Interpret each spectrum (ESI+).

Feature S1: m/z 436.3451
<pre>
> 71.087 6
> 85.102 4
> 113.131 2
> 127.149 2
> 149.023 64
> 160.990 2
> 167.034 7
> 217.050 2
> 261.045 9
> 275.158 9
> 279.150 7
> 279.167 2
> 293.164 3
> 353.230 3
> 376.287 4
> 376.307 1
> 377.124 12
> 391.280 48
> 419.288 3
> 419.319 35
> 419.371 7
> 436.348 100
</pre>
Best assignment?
Mass differences fit NH3 to 419.319. By mass alone: 85.102 C6H13+. Observed at 299 s.

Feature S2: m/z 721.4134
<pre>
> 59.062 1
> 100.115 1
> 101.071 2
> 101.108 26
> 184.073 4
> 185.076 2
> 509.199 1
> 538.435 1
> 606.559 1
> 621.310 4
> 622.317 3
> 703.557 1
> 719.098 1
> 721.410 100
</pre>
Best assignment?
By mass alone: 101.108 C5H13N2+, 101.071 C4H9N2O+. Observed at 282 s.

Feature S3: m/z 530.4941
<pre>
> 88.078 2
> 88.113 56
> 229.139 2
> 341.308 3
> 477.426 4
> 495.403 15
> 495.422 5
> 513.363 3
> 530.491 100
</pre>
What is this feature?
By mass alone: 88.113 C5H14N+. Candidate ion formulas, none certain: C35H64NO2+ 0.64. Top candidate: [M+H]+ of C35H63NO2. Observed at 279 s.

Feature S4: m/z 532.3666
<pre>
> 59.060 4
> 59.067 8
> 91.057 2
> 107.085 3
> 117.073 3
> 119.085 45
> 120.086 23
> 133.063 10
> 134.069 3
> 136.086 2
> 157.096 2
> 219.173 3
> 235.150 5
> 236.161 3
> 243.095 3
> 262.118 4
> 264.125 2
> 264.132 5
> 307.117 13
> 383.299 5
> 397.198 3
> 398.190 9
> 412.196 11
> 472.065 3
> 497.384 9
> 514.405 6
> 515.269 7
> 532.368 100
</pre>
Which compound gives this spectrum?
By mass alone: 107.085 C8H11+, 59.060 C2H7N2+. Observed at 209 s.

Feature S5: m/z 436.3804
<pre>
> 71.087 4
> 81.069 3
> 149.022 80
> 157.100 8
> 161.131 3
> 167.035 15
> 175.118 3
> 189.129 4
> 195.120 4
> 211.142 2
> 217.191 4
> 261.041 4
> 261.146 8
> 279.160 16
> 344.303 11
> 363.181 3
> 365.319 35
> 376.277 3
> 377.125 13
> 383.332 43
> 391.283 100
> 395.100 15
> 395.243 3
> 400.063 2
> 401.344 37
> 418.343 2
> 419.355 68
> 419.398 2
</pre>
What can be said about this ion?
C27H50NO3+; most likely C27H46O3 as [M+NH4]+. No structure assigned. Observed at 216 s.

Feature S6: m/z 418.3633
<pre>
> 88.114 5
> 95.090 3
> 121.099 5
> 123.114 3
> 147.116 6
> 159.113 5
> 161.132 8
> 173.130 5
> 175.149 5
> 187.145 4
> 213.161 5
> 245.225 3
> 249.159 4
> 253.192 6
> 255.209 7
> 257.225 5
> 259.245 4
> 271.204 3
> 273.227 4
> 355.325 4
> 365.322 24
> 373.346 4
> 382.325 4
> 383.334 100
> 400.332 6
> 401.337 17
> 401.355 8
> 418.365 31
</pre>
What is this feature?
Mass differences fit NH3 to 401.337. By mass alone: 161.132 C12H17+. Observed at 155 s.

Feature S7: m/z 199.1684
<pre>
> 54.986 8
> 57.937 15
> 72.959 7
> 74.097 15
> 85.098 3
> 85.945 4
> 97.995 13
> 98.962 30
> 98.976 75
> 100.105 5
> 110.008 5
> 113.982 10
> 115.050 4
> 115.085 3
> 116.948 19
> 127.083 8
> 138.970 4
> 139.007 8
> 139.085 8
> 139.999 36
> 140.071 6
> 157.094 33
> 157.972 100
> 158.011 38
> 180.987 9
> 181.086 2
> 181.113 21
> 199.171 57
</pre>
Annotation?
No annotation. Observed at 185 s.

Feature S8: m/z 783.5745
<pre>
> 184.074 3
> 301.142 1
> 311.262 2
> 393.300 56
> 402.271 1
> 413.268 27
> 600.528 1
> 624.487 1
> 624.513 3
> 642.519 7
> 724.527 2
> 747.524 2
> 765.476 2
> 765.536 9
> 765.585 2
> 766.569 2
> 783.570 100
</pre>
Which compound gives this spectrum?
C46H80NaO8+; most likely C46H80O8 as [M+Na]+. No structure assigned. Observed at 253 s.
Peaks: 783.570 C46H80NaO8+ (precursor); 393.300 C24H41O4+

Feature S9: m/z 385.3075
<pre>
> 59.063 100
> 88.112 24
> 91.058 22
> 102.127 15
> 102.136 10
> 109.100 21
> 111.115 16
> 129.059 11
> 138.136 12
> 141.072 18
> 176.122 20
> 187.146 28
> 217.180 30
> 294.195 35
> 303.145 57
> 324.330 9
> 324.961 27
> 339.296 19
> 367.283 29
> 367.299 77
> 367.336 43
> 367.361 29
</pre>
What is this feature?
By mass alone: 102.127 C6H16N+, 88.112 C5H14N+. Observed at 181 s.

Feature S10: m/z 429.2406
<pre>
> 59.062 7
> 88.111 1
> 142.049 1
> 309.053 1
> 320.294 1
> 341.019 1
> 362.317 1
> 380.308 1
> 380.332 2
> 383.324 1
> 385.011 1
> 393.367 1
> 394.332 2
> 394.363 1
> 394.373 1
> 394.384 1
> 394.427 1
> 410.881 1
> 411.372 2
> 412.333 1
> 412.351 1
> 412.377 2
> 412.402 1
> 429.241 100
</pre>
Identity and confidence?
By mass alone: 142.049 C6H8NO3+, 88.111 C5H14N+. Observed at 231 s.

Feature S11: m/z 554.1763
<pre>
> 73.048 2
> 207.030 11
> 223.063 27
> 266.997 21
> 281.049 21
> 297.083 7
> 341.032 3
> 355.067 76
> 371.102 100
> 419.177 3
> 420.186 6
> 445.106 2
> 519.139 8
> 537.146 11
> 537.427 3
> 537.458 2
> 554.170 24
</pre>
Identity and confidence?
Mass differences fit NH3 to 537.146. Observed at 179 s.

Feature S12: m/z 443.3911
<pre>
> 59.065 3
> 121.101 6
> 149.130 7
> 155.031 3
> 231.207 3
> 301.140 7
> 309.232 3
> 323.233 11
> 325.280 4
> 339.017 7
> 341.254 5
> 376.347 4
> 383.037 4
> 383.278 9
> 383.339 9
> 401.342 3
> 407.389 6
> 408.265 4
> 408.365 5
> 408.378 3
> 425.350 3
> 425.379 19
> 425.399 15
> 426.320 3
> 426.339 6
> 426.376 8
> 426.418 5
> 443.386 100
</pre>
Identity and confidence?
Mass differences fit H2O to 425.379, C3H6 to 401.342. By mass alone: 121.101 C9H13+. Observed at 244 s.

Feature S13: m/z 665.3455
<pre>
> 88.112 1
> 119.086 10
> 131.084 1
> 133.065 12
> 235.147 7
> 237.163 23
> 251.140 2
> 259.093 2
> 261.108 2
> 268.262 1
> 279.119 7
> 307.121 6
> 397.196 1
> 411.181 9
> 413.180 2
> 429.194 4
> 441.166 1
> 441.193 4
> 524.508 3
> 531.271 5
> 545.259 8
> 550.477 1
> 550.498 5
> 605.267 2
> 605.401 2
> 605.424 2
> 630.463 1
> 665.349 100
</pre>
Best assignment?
By mass alone: 119.086 C9H11+, 88.112 C5H14N+. Observed at 254 s.

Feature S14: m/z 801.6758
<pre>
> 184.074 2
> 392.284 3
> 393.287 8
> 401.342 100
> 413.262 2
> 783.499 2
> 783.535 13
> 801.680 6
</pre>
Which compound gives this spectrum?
Best ion formula, uncertain: C54H89O4+. Another ion of the same compound would help confirm this. Observed at 225 s.
Peaks: 801.680 C54H89O4+ (precursor); 401.342 C27H45O2+

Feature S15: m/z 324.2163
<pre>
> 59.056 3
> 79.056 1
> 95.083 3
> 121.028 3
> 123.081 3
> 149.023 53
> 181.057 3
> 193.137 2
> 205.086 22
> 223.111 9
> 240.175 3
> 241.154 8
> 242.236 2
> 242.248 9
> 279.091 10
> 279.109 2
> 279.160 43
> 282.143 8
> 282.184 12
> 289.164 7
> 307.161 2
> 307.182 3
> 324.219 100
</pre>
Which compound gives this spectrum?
Best ion formula, uncertain: C18H30NO4+. This spectrum alone may not be enough to confirm it. Observed at 172 s.
Peaks: 324.219 C18H30NO4+ (precursor); 282.184 C16H26O4+•; 279.160 C16H23O4+ (loss of C2H7N); 240.175 C17H22N+ (loss of CH8O4); 149.023 C8H5O3+; 123.081 C8H11O+; 121.028 C7H5O2+
Chance of each structure for C18H26O4 [M+NH4]+: Dipentyl phthalate, CCCCCOC(=O)c1ccccc1C(=O)OCCCCC, p=0.24; none of these, p=0.76

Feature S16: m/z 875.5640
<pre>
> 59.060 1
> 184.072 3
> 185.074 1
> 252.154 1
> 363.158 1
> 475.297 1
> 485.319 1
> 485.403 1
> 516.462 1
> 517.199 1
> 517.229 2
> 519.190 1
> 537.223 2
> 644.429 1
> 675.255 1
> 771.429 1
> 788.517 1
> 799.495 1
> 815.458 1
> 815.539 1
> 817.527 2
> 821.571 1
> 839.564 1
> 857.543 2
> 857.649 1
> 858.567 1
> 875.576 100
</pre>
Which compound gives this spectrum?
Mass differences fit C2H4O2 to 815.539. By mass alone: 59.060 C2H7N2+. Observed at 220 s.

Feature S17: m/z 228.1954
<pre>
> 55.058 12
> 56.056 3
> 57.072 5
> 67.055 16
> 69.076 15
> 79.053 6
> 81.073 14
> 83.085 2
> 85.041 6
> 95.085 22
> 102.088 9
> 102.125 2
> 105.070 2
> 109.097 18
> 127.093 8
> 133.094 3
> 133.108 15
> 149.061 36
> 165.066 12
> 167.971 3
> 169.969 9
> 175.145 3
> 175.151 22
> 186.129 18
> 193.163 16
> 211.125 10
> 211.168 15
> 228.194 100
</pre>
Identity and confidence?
Best ion formula, uncertain: C13H26NO2+. Observed at 309 s.

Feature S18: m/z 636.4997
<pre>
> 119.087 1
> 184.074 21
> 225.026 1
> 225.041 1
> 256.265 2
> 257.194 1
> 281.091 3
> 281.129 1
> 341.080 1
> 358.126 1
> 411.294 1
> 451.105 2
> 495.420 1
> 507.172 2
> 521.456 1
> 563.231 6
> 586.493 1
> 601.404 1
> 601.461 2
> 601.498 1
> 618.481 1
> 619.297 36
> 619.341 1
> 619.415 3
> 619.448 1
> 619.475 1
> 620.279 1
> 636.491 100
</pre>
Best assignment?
Best ion formula, uncertain: C34H71NO7P+. Observed at 292 s.

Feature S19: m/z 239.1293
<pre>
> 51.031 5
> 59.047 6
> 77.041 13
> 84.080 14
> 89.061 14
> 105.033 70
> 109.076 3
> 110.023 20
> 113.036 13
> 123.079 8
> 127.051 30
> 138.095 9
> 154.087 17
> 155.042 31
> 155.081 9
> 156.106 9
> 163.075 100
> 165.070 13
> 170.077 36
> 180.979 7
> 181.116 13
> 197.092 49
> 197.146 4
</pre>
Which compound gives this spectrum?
By mass alone: 84.080 C5H10N+. Observed at 170 s.

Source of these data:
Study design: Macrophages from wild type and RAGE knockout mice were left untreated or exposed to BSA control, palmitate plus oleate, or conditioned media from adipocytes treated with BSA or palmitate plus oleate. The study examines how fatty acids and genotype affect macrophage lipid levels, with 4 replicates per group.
Run type: pooled QC
Method: QTOF positive mode
Title: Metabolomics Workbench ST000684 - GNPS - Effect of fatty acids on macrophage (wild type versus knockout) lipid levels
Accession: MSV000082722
